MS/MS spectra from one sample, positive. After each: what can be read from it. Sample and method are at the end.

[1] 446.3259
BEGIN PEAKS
1) 90.981: 65
2) 123.040: 55
3) 136.076: 690 [C8H10NO+]
4) 137.080: 47
5) 165.054: 353 [C9H9O3+]
6) 182.081: 999 [C9H12NO3+]
7) 183.085: 116
8) 265.255: 50
9) 377.265: 93
10) 446.322: 494 [C27H44NO4+ precursor]
END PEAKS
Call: The ion is C27H44NO4+. Likely class: Carboxylic acids and derivatives. This scan alone may not settle the call. RT 9.4 min.

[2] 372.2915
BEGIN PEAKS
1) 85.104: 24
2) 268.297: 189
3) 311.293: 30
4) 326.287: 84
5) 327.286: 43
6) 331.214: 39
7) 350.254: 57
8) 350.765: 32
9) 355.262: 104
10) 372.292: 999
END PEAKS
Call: Best ion formula, uncertain: C21H42NO2S+. This scan alone may not settle the call. RT 9.8 min.

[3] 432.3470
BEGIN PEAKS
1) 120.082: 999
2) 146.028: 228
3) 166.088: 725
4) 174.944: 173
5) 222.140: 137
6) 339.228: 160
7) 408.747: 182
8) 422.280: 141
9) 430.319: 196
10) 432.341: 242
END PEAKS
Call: Best ion formula, uncertain: C27H46NO3+. Some main peaks are unassigned, so the spectrum may be mixed. RT 11.1 min.

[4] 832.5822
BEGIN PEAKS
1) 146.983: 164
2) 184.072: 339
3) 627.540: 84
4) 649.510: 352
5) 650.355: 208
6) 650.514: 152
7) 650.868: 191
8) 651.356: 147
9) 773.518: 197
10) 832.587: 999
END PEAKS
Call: Ion C48H83NO8P+, likely [M+H]+ of C48H82NO8P; structure open. RT 10.6 min.

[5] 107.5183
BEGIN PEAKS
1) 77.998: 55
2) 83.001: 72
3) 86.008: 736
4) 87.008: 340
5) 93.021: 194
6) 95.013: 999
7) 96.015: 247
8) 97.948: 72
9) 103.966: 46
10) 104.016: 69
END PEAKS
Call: No confident formula. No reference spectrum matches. RT 14.8 min.

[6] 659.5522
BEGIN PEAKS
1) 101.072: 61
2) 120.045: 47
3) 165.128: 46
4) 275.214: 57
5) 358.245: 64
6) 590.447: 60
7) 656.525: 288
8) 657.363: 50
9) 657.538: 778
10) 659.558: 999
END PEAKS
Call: Likely inorganic or metal-containing ion. This scan alone may not settle the call. RT 13.4 min.

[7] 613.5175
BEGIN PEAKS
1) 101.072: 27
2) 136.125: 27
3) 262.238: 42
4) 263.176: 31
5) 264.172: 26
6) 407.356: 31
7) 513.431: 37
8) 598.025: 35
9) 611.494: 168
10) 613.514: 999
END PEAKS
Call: Small ions: 101.072 C4H9N2O+. No confident formula. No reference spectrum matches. RT 14.5 min.

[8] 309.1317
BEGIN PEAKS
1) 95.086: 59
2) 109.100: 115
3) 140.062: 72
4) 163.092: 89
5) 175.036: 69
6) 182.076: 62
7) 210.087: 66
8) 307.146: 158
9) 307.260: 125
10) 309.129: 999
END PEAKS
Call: Small ions: 109.100 C8H13+, 95.086 C7H11+. No confident formula. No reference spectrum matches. RT 13.8 min.

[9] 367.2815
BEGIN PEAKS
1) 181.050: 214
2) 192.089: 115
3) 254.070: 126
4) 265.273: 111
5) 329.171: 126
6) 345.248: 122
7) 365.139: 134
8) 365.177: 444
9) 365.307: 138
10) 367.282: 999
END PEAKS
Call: Best ion formula, uncertain: C20H40NaO4+. This scan alone may not settle the call. RT 10.2 min.

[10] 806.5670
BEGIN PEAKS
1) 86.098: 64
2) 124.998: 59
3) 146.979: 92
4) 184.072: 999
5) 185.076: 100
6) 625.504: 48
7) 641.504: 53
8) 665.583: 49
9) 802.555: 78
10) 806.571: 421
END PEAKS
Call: The ion is C46H81NO8P+. RT 13.3 min.

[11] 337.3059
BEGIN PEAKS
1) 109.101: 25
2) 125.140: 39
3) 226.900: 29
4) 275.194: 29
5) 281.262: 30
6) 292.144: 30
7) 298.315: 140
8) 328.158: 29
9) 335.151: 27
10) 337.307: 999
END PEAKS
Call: Small ions: 109.101 C8H13+. No confident formula. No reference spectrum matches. RT 11.3 min.

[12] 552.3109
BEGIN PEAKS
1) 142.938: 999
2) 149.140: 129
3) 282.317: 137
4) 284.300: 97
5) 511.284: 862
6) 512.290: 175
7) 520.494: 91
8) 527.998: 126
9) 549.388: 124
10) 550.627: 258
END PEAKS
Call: Small ions: 149.140 C5H17N4O+. No confident formula. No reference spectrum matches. RT 12.6 min.

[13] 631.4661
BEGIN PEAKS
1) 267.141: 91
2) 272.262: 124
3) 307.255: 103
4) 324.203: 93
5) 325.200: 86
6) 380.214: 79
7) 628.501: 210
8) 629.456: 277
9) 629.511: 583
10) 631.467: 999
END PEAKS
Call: Best ion formula, uncertain: C40H64NaO4+. Another ion of the same compound would help confirm this. RT 13.6 min.

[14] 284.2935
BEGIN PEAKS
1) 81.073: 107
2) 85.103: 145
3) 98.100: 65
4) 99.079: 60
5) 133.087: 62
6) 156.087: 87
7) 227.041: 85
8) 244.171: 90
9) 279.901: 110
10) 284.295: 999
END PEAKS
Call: Best ion formula, uncertain: C18H38NO+. This scan alone may not settle the call. RT 11.6 min.

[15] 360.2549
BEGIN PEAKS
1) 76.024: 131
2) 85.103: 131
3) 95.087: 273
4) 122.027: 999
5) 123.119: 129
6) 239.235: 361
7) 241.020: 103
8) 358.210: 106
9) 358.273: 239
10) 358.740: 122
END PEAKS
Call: No confident formula. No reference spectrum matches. RT 9.6 min.

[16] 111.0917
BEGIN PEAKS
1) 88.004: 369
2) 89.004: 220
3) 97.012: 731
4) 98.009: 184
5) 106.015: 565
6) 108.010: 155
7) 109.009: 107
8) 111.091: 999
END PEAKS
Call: Best ion formula, uncertain: C6H11N2+. This scan alone may not settle the call. Some main peaks are unassigned, so the spectrum may be mixed. RT 13.0 min.

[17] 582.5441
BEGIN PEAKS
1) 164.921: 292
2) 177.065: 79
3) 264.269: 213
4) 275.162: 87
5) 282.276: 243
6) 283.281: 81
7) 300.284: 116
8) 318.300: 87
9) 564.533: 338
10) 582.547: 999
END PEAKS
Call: Likely the lipid Cer 36:1;O3 (C36H71NO4, [M+H]+). RT 13.4 min.

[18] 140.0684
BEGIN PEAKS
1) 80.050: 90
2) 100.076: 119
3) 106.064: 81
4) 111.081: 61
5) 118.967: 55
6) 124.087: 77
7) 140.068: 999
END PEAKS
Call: Best ion formula, uncertain: C5H11NNaO2+. Another ion of the same compound would help confirm this. RT 11.3 min.

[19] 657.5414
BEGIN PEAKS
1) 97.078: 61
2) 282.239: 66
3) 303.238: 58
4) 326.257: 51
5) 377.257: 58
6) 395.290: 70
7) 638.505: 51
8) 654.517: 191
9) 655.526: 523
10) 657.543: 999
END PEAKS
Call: Best ion formula, uncertain: C40H74NaO5+. This scan alone may not settle the call. RT 13.2 min.

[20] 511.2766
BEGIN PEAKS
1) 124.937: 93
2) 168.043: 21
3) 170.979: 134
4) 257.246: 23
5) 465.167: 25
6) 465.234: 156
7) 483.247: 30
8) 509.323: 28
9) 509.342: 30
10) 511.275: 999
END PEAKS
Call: Mass differences fit C2H4 to 483.247. No confident formula. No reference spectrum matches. RT 10.4 min.

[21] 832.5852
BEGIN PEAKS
1) 86.098: 55
2) 146.981: 307 [C2H5NaO4P+]
3) 184.073: 163
4) 627.536: 123 [C41H71O4+]
5) 649.518: 334
6) 650.521: 143
7) 773.509: 262 [C43H75NaO8P+ loss of C3H9N]
8) 774.503: 73 [C42H74NNaO8P+ loss of C4H10]
9) 830.577: 89
10) 832.582: 999 [C46H84NNaO8P+ precursor]
END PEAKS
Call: Best ion formula, uncertain: C46H84NNaO8P+. Likely class: Glycerophospholipids. RT 11.3 min.

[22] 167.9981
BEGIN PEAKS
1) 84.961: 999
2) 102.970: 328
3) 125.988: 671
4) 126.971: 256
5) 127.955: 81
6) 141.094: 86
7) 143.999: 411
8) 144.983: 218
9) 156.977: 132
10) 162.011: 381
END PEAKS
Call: Likely inorganic or metal-containing ion. RT 14.9 min.

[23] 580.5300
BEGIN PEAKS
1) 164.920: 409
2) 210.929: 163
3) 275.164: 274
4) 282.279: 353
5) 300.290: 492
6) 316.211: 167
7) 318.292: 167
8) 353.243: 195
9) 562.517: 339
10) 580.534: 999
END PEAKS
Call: Best ion formula, uncertain: C36H70NO4+. RT 12.8 min.

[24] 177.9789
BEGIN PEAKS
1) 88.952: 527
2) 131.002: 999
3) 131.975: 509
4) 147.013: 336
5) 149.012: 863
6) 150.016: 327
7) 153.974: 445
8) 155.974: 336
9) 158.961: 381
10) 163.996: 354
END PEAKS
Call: Likely inorganic or metal-containing ion. RT 14.8 min.

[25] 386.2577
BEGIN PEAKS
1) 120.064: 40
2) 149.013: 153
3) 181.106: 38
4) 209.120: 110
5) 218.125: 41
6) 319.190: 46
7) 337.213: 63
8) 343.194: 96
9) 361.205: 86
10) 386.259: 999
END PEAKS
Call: No confident formula. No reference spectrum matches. RT 9.1 min.

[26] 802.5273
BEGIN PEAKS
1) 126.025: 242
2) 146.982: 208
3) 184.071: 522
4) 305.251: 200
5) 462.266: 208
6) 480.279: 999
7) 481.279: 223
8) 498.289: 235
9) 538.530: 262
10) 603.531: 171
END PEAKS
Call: No confident formula. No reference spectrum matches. RT 11.1 min.

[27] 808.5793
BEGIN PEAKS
1) 146.982: 403 [C2H5NaO4P+]
2) 184.074: 660
3) 603.551: 68
4) 625.515: 135
5) 626.524: 141 [C35H74NNaO4P+]
6) 627.536: 83
7) 628.550: 81
8) 749.508: 245 [C41H75NaO8P+ loss of C3H9N]
9) 751.523: 70 [C41H77NaO8P+ loss of C3H7N]
10) 808.583: 999 [C44H84NNaO8P+ precursor]
END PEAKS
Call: Best ion formula, uncertain: C44H84NNaO8P+. Likely class: Glycerophospholipids. RT 12.4 min.

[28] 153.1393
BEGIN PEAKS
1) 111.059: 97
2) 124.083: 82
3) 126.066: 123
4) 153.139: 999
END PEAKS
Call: Best ion formula, uncertain: C9H17N2+. This scan alone may not settle the call. RT 11.8 min.

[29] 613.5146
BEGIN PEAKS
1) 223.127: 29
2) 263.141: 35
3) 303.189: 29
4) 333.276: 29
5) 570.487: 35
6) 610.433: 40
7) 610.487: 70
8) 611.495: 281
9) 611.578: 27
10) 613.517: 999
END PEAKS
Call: Best ion formula, uncertain: C40H69O4+. This scan alone may not settle the call. RT 13.9 min.

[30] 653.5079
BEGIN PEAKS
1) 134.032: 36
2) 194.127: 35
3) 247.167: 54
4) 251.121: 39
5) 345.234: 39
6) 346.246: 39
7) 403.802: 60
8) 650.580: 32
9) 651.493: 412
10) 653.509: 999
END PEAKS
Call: Best ion formula, uncertain: C40H70NaO5+. Another ion of the same compound would help confirm this. RT 13.6 min.

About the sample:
Sample origin: Mus musculus
MS platform: maXis
Preparation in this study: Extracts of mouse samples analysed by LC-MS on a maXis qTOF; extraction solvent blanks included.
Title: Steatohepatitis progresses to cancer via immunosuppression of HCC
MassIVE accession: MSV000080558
